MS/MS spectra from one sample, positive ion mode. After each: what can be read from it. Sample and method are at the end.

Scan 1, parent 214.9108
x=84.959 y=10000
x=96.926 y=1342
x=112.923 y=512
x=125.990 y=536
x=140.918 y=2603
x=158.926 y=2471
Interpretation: Likely inorganic or metal-containing ion. Observed at 0.7 min.

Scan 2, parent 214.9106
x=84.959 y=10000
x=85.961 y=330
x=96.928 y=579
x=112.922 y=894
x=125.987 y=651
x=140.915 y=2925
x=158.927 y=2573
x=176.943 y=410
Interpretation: Likely inorganic or metal-containing ion. Observed at 0.7 min.

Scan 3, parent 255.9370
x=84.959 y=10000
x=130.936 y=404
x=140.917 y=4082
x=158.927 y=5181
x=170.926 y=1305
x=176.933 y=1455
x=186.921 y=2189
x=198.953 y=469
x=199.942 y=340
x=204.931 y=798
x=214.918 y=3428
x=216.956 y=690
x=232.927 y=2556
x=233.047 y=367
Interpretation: Likely inorganic or metal-containing ion. Observed at 0.7 min.

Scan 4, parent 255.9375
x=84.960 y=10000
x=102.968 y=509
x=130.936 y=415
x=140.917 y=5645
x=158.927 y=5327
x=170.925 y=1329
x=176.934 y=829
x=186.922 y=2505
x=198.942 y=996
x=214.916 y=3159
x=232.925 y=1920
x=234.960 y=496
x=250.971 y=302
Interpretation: Likely inorganic or metal-containing ion. Observed at 0.7 min.

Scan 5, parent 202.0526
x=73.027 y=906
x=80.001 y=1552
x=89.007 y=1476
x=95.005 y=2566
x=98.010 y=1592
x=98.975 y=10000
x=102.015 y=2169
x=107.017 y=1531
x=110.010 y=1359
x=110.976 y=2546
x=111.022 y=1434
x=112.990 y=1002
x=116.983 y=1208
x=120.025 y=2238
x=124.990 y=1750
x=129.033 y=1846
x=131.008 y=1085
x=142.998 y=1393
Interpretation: Probably not a sample metabolite as such: calcium adduct ion, CaC8H13NONa+. Observed at 0.8 min.

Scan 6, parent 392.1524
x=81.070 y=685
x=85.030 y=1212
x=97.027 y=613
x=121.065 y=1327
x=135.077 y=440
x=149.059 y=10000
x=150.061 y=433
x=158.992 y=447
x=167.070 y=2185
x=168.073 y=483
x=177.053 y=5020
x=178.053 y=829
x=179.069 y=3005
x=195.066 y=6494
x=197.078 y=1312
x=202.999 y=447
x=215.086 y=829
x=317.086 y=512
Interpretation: [M+NH4]+ of C16H22O10; a weak lead is Geniposidic acid, O=C(O)C1=COC(OC2OC(CO)C(O)C(O)C2O)C2C(CO)=CCC12 or something close to it. Observed at 1.0 min.
Ranked candidates for C16H22O10 [M+NH4]+: Geniposidic acid, O=C(O)C1=COC(OC2OC(CO)C(O)C(O)C2O)C2C(CO)=CCC12, p=0.35; other, p=0.65
Assigned peaks: 81.070: C6H9+; 85.030: C4H5O2+; 97.027: C5H5O2+; 121.065: C8H9O+; 149.059: C9H9O2+; 158.992: C5H3O6+; 167.070: C9H11O3+; 177.053: C10H9O3+; 179.069: C10H11O3+; 195.066: C10H11O4+ loss of C6H15NO6; 197.078: C10H13O4+ loss of C6H13NO6; 317.086: C13H17O9+ loss of C3H9NO

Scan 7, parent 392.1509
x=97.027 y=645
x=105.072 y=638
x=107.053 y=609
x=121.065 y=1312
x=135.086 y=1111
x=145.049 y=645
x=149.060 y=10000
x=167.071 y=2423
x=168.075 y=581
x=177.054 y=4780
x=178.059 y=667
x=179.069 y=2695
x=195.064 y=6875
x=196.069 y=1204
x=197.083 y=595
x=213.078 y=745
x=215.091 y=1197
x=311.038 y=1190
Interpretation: [M+NH4]+ of C16H22O10; a weak lead is Geniposidic acid, O=C(O)C1=COC(OC2OC(CO)C(O)C(O)C2O)C2C(CO)=CCC12 or something close to it. Observed at 1.0 min.
Ranked candidates for C16H22O10 [M+NH4]+: Geniposidic acid, O=C(O)C1=COC(OC2OC(CO)C(O)C(O)C2O)C2C(CO)=CCC12, p=0.35; other, p=0.65
Assigned peaks: 97.027: C5H5O2+; 121.065: C8H9O+; 145.049: C6H9O4+; 149.060: C9H9O2+; 167.071: C9H11O3+; 177.054: C10H9O3+; 179.069: C10H11O3+; 195.064: C10H11O4+ loss of C6H15NO6; 215.091: C10H15O5+ loss of C6H11NO5

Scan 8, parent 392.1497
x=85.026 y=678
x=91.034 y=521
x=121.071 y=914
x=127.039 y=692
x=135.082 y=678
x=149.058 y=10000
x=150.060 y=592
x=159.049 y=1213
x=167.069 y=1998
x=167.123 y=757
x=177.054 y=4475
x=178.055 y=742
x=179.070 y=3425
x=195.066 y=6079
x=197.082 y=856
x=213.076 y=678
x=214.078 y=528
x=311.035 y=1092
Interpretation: [M+NH4]+ of C16H22O10; a weak lead is Geniposidic acid, O=C(O)C1=COC(OC2OC(CO)C(O)C(O)C2O)C2C(CO)=CCC12 or something close to it. This scan alone may not settle the call. Observed at 1.1 min.
Ranked candidates for C16H22O10 [M+NH4]+: Geniposidic acid, O=C(O)C1=COC(OC2OC(CO)C(O)C(O)C2O)C2C(CO)=CCC12, p=0.29; other, p=0.71
Assigned peaks: 127.039: C6H7O3+; 135.082: C9H11O+; 149.058: C9H9O2+; 167.069: C9H11O3+; 177.054: C10H9O3+; 179.070: C10H11O3+; 195.066: C10H11O4+ loss of C6H15NO6; 197.082: C10H13O4+ loss of C6H13NO6; 213.076: C10H13O5+ loss of C6H13NO5

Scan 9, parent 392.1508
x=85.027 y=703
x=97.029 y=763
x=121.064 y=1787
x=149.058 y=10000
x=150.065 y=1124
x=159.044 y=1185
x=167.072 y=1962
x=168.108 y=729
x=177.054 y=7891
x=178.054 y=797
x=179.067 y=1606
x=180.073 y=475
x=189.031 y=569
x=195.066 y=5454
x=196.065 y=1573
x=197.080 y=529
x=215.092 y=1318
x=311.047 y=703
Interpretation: [M+NH4]+ of C16H22O10; a weak lead is Geniposidic acid, O=C(O)C1=COC(OC2OC(CO)C(O)C(O)C2O)C2C(CO)=CCC12 or something close to it. Class: Prenol lipids. Observed at 1.1 min.
Ranked candidates for C16H22O10 [M+NH4]+: Geniposidic acid, O=C(O)C1=COC(OC2OC(CO)C(O)C(O)C2O)C2C(CO)=CCC12, p=0.36; other, p=0.64
Assigned peaks: 85.027: C4H5O2+; 97.029: C5H5O2+; 121.064: C8H9O+; 149.058: C9H9O2+; 159.044: C10H7O2+; 177.054: C10H9O3+; 195.066: C10H11O4+ loss of C6H15NO6; 197.080: C10H13O4+ loss of C6H13NO6; 215.092: C10H15O5+ loss of C6H11NO5

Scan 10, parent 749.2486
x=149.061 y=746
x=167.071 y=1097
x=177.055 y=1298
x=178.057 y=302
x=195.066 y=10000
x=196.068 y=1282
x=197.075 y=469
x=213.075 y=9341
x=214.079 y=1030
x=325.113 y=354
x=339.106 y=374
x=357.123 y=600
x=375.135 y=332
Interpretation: Tentative composition C32H45O20+. This scan alone may not settle the call. Observed at 1.2 min.
Ranked candidates for C16H22O10 [2M+H]+: Swertiamarin, C=CC1C(OC2OC(CO)C(O)C(O)C2O)OC=C2C(=O)OCCC21O, p=0.27; CC1CC(=O)C2(O)C(C=O)=COC(OC3OC(CO)C(O)C(O)C3O)C12 (in silico), p=0.06; other, p=0.67
Assigned peaks: 149.061: C9H9O2+; 167.071: C9H11O3+; 177.055: C10H9O3+; 195.066: C10H11O4+; 213.075: C10H13O5+; 357.123: C27H17O+

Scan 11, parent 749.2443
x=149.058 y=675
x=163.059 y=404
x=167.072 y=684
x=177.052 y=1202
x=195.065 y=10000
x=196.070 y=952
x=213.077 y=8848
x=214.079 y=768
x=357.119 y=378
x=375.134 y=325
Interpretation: Tentative composition C32H45O20+. This scan alone may not settle the call. Observed at 1.2 min.
Ranked candidates for C16H22O10 [2M+H]+: Swertiamarin, C=CC1C(OC2OC(CO)C(O)C(O)C2O)OC=C2C(=O)OCCC21O, p=0.23; CC1CC(=O)C2(O)C(C=O)=COC(OC3OC(CO)C(O)C(O)C3O)C12 (in silico), p=0.05; other, p=0.72
Assigned peaks: 149.058: C9H9O2+; 163.059: C6H11O5+; 167.072: C9H11O3+; 177.052: C10H9O3+; 195.065: C10H11O4+; 213.077: C10H13O5+

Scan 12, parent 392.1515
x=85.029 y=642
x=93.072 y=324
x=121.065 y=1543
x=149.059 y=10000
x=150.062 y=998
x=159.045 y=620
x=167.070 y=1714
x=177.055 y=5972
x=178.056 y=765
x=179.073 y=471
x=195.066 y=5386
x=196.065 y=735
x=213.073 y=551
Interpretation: [M+NH4]+ of C16H22O10; probably Geniposidic acid, O=C(O)C1=COC(OC2OC(CO)C(O)C(O)C2O)C2C(CO)=CCC12 or a near isomer. Class: Prenol lipids. Observed at 1.3 min.
Ranked candidates for C16H22O10 [M+NH4]+: Geniposidic acid, O=C(O)C1=COC(OC2OC(CO)C(O)C(O)C2O)C2C(CO)=CCC12, p=0.36; other, p=0.64
Assigned peaks: 85.029: C4H5O2+; 121.065: C8H9O+; 149.059: C9H9O2+; 159.045: C10H7O2+; 167.070: C9H11O3+; 177.055: C10H9O3+; 195.066: C10H11O4+ loss of C6H15NO6

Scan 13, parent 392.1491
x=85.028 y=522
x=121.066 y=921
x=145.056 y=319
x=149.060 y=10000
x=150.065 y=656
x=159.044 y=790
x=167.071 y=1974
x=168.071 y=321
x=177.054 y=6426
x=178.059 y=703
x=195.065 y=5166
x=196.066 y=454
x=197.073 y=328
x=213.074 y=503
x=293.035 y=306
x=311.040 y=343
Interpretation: [M+NH4]+ of C16H22O10; a weak lead is Geniposidic acid, O=C(O)C1=COC(OC2OC(CO)C(O)C(O)C2O)C2C(CO)=CCC12 or something close to it. Observed at 1.3 min.
Ranked candidates for C16H22O10 [M+NH4]+: Geniposidic acid, O=C(O)C1=COC(OC2OC(CO)C(O)C(O)C2O)C2C(CO)=CCC12, p=0.36; other, p=0.64
Assigned peaks: 85.028: C4H5O2+; 121.066: C8H9O+; 149.060: C9H9O2+; 159.044: C10H7O2+; 167.071: C9H11O3+; 177.054: C10H9O3+; 195.065: C10H11O4+ loss of C6H15NO6; 213.074: C10H13O5+ loss of C6H13NO5

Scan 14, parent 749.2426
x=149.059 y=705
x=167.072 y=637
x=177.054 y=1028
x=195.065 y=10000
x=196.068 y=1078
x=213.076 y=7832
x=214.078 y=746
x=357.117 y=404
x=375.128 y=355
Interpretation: Tentative composition C32H45O20+. This scan alone may not settle the call. Observed at 1.3 min.
Ranked candidates for C16H22O10 [2M+H]+: Swertiamarin, C=CC1C(OC2OC(CO)C(O)C(O)C2O)OC=C2C(=O)OCCC21O, p=0.17; CC1CC(=O)C2(O)C(C=O)=COC(OC3OC(CO)C(O)C(O)C3O)C12 (in silico), p=0.04; other, p=0.79
Assigned peaks: 149.059: C9H9O2+; 167.072: C9H11O3+; 177.054: C10H9O3+; 195.065: C10H11O4+; 213.076: C10H13O5+; 357.117: C16H21O9+

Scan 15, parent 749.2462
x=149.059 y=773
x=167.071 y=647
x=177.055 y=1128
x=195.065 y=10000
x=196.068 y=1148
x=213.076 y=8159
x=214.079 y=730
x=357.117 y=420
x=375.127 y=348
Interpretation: Tentative composition C32H45O20+. This scan alone may not settle the call. Observed at 1.3 min.
Ranked candidates for C16H22O10 [2M+H]+: Swertiamarin, C=CC1C(OC2OC(CO)C(O)C(O)C2O)OC=C2C(=O)OCCC21O, p=0.27; CC1CC(=O)C2(O)C(C=O)=COC(OC3OC(CO)C(O)C(O)C3O)C12 (in silico), p=0.06; other, p=0.67
Assigned peaks: 149.059: C9H9O2+; 167.071: C9H11O3+; 177.055: C10H9O3+; 195.065: C10H11O4+; 213.076: C10H13O5+; 357.117: C16H21O9+

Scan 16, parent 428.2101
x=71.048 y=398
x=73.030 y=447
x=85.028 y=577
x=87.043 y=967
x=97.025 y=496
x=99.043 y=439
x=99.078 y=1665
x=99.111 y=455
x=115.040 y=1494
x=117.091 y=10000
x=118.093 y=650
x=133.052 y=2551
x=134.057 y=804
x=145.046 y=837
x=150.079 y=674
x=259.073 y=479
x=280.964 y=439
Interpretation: Composition C17H34NO11+; not identified further. This scan alone may not settle the call. Observed at 2.0 min.
Assigned peaks: 73.030: C3H5O2+; 85.028: C4H5O2+; 87.043: C4H7O2+; 99.043: C5H7O2+; 115.040: C5H7O3+; 117.091: C6H13O2+

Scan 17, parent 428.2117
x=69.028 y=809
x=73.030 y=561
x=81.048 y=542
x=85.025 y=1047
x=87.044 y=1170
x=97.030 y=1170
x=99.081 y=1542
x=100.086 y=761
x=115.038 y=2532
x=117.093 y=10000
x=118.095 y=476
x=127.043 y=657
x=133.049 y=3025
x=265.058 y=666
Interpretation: C17H34NO11+; most likely C17H30O11 as [M+NH4]+. No structure assigned. Some main peaks are unassigned, so the spectrum may be mixed. Observed at 2.0 min.

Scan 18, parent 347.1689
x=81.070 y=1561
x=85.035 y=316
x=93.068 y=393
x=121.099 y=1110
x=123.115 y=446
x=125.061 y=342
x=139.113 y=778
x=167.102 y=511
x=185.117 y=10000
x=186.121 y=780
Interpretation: Tentative composition C16H27O8+. Observed at 3.8 min.
Ranked candidates for C16H26O8 [M+H]+: nepetaside, CC1COC(=O)C2C(C)C(OC3OC(CO)C(O)C(O)C3O)CC12, p=0.09; CC1CCC2C(COC3OC(CO)C(O)C(O)C3O)COC(=O)C12, p=0.03; other, p=0.88
Assigned peaks: 81.070: C6H9+; 121.099: C9H13+; 139.113: C9H15O+; 185.117: C10H17O3+ loss of C6H10O5

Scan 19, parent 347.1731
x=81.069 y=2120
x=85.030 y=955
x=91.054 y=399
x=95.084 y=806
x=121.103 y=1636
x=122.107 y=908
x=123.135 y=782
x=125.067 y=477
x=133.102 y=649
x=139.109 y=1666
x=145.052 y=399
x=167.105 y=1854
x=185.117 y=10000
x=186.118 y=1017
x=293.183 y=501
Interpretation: Tentative composition C16H27O8+. Observed at 4.0 min.
Ranked candidates for C16H26O8 [M+H]+: nepetaside, CC1COC(=O)C2C(C)C(OC3OC(CO)C(O)C(O)C3O)CC12, p=0.09; CC1CCC2C(COC3OC(CO)C(O)C(O)C3O)COC(=O)C12, p=0.03; other, p=0.88
Assigned peaks: 81.069: C6H9+; 85.030: C4H5O2+; 95.084: C7H11+; 121.103: C9H13+; 133.102: C10H13+; 167.105: C10H15O2+ loss of C6H12O6; 185.117: C10H17O3+ loss of C6H10O5

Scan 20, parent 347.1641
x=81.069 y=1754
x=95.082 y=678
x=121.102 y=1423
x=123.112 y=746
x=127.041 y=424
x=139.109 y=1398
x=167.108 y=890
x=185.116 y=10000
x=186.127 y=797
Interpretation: Tentative composition C16H27O8+. Observed at 4.0 min.
Ranked candidates for C16H26O8 [M+H]+: nepetaside, CC1COC(=O)C2C(C)C(OC3OC(CO)C(O)C(O)C3O)CC12, p=0.09; CC1CCC2C(COC3OC(CO)C(O)C(O)C3O)COC(=O)C12, p=0.03; other, p=0.88
Assigned peaks: 81.069: C6H9+; 121.102: C9H13+; 167.108: C10H15O2+ loss of C6H12O6; 185.116: C10H17O3+ loss of C6H10O5

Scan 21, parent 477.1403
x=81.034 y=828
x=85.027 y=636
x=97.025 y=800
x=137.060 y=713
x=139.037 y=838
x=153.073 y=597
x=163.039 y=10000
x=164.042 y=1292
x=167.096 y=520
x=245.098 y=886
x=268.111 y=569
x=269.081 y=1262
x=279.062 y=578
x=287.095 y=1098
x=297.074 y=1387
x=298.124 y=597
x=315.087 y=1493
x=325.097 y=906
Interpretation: Tentative composition C23H25O11+. Observed at 4.8 min.
Assigned peaks: 81.034: C5H5O+; 85.027: C4H5O2+; 137.060: C8H9O2+; 163.039: C9H7O3+; 245.098: C18H13O+; 269.081: C16H13O4+; 279.062: C17H11O4+ loss of C6H14O7; 297.074: C17H13O5+ loss of C6H12O6; 315.087: C17H15O6+ loss of C6H10O5

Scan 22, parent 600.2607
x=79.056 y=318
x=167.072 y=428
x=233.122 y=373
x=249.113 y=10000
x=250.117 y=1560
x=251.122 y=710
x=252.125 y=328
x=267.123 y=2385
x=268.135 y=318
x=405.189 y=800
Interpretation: [M+NH4]+ of C28H38O13; probably Lyoniresinol 9'-glucoside, COc1cc(C2c3c(cc(OC)c(O)c3OC)CC(CO)C2COC2OC(CO)C(O)C(O)C2O)cc(OC)c1O or a near isomer. Class: Lignan glycosides. Observed at 5.2 min.
Ranked candidates for C28H38O13 [M+NH4]+: Lyoniresinol 9'-glucoside, COc1cc(C2c3c(cc(OC)c(O)c3OC)CC(CO)C2COC2OC(CO)C(O)C(O)C2O)cc(OC)c1O, p=0.72; Lyoniresinol 9-glucoside, COc1cc(C2c3c(cc(OC)c(O)c3OC)CC(COC3OC(CO)C(O)C(O)C3O)C2CO)cc(OC)c1O, p=0.06; other, p=0.22
Assigned peaks: 167.072: C9H11O3+; 249.113: C14H17O4+; 267.123: C14H19O5+; 405.189: C22H29O7+ loss of C6H13NO6

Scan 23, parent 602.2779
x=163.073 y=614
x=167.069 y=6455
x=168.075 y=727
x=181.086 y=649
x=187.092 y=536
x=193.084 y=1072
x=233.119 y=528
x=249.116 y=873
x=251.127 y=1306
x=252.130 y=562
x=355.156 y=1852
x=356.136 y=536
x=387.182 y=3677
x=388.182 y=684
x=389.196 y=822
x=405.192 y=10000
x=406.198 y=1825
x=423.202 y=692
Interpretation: C28H44NO13+; most likely C28H40O13 as [M+NH4]+. No structure assigned. Observed at 5.4 min.
Ranked candidates for C28H40O13 [M+NH4]+: COc1cc(CC(CO)C(COC2OC(CO)C(O)C(O)C2O)Cc2cc(OC)c(O)c(OC)c2)cc(OC)c1O, p=0.26; COc1cc(CC(CO)C(CO)Cc2cc(OC)c(OC3OC(CO)C(O)C(O)C3O)c(OC)c2)cc(OC)c1O, p=0.03; other, p=0.71
Assigned peaks: 163.073: C10H11O2+; 167.069: C9H11O3+; 181.086: C10H13O3+; 193.084: C11H13O3+; 251.127: C14H19O4+; 355.156: C14H27O10+; 356.136: C16H22NO8+; 387.182: C15H31O11+; 389.196: C22H29O6+; 423.202: C22H31O8+ loss of C6H13NO5

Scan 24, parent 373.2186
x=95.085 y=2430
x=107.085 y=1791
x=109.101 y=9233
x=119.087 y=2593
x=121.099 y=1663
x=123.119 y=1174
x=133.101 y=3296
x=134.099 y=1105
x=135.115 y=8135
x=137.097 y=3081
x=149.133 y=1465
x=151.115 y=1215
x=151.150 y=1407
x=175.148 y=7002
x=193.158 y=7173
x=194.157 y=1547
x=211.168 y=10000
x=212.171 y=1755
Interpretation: C19H33O7+; most likely C19H32O7 as [M+H]+. No structure assigned. Class: Fatty Acyls. Observed at 6.6 min.
Ranked candidates for C19H32O7 [M+H]+: CC1=CC(=O)CC(C)(C)C1CCC(C)OC1OC(CO)C(O)C(O)C1O, p=0.12; other, p=0.88
Assigned peaks: 95.085: C7H11+; 107.085: C8H11+; 109.101: C8H13+; 119.087: C9H11+; 133.101: C10H13+; 137.097: C9H13O+; 149.133: C11H17+; 175.148: C13H19+ loss of C6H14O7; 193.158: C13H21O+ loss of C6H12O6; 211.168: C13H23O2+ loss of C6H10O5

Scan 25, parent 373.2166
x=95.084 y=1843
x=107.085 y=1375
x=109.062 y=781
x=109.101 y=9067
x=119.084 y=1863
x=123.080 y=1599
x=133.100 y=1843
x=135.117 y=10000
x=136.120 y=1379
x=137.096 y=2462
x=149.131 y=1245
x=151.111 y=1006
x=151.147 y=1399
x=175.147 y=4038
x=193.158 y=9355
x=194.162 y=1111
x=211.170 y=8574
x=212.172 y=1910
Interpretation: C19H33O7+; most likely C19H32O7 as [M+H]+. No structure assigned. Observed at 6.6 min.
Ranked candidates for C19H32O7 [M+H]+: CC1=CC(=O)CC(C)(C)C1CCC(C)OC1OC(CO)C(O)C(O)C1O, p=0.12; other, p=0.88
Assigned peaks: 95.084: C7H11+; 107.085: C8H11+; 109.101: C8H13+; 119.084: C9H11+; 123.080: C8H11O+; 133.100: C10H13+; 135.117: C10H15+; 137.096: C9H13O+; 149.131: C11H17+; 151.111: C10H15O+; 151.147: C11H19+; 175.147: C13H19+ loss of C6H14O7; 193.158: C13H21O+ loss of C6H12O6; 211.170: C13H23O2+ loss of C6H10O5

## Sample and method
Organism or sample type: Eremophila fraseri
Acquired on: micrOTOF-Q II
Setting: eremean
Phylogenetic clade: h11
Material: leaf extract
Study: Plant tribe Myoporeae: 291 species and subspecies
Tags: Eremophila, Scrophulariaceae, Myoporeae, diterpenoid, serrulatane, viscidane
